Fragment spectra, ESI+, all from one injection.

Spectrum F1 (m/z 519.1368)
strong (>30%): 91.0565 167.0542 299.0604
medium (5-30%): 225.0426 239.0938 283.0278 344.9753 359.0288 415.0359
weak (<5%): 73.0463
Reads as siloxane background ion. Retention time: 118 s.

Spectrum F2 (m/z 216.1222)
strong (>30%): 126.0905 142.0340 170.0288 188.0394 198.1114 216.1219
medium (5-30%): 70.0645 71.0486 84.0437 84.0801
Tentative composition C10H18NO4+. Retention time: 120 s.
Peaks: 70.0645 C4H8N+ (loss of C6H10O4); 71.0486 C4H7O+ (loss of C6H11NO3); 84.0437 C4H6NO+ (loss of C6H12O3); 84.0801 C5H10N+ (loss of C5H8O4); 126.0905 C7H12NO+ (loss of C3H6O3); 198.1114 C10H16NO3+ (loss of H2O); 216.1219 precursor

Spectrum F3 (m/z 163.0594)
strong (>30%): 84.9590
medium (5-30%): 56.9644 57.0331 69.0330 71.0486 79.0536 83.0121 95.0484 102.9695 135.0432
Tentative composition C6H11O5+. Much of the strong signal is not assigned to this ion. Retention time: 120 s.

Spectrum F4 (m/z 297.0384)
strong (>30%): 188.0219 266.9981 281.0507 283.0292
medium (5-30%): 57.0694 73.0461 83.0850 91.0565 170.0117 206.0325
Probably not a sample metabolite as such: calcium adduct ion, CaC10H13N2O6+. This scan alone may not settle the call. Retention time: 120 s.

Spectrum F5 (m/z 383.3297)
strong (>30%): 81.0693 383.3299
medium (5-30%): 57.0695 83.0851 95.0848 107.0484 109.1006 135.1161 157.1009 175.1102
Tentatively 3,5-cholestadien-7-one, CC(C)CCCC(C)C1CCC2C3C(=O)C=C4C=CCCC4(C)C3CCC12C or a related isomer (C27H42O, [M+H]+). Class: Steroids and steroid derivatives. Retention time: 120 s.
Structure candidates for C27H42O [M+H]+, most likely first: 3,5-cholestadien-7-one, CC(C)CCCC(C)C1CCC2C3C(=O)C=C4C=CCCC4(C)C3CCC12C (0.41); CC(C)CCCC(C)C1CCC2C3=CC=C4CC(=O)CCC4(C)C3CCC21C (0.20); CC(C)CCCC(C)C1CCC2C3=CC(=O)C4CC=CCC4(C)C3CCC21C (0.06); other (0.33)
Peaks: 57.0695 C4H9+; 81.0693 C6H9+; 83.0851 C6H11+; 95.0848 C7H11+; 107.0484 C7H7O+; 109.1006 C8H13+; 135.1161 C10H15+; 157.1009 C12H13+; 175.1102 C12H15O+; 383.3299 precursor

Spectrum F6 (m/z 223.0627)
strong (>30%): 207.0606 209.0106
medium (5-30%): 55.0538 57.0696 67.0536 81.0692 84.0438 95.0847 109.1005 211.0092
Fragments with one fitting formula: 95.0847 C7H11+, 84.0438 C4H6NO+, 81.0692 C6H9+, 67.0536 C5H7+, 57.0696 C4H9+, 55.0538 C4H7+. Commonly read as 84.0438 (glutamate or glutamine fragment), though other structures fit. Retention time: 118 s.

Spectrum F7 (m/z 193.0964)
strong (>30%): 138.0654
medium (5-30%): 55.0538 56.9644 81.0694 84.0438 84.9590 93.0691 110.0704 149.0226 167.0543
Tentative composition C10H13N2O2+. This scan alone may not settle the call. Much of the strong signal is not assigned to this ion. Retention time: 118 s.

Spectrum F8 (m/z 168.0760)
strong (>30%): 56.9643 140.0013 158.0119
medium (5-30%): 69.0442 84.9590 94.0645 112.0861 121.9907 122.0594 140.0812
Tentative composition C7H10N3O2+. This scan alone may not settle the call. Much of the strong signal is not assigned to this ion. Retention time: 118 s.

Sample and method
Source: Homo sapiens
Acquired on: Orbitrap Fusion Lumos
Material: plasma (NIST RM 8231 suite)
Method: C18 HSS T3, positive mode
Extract: cold ethanol protein precipitation
Group: suite 2 material C
Title: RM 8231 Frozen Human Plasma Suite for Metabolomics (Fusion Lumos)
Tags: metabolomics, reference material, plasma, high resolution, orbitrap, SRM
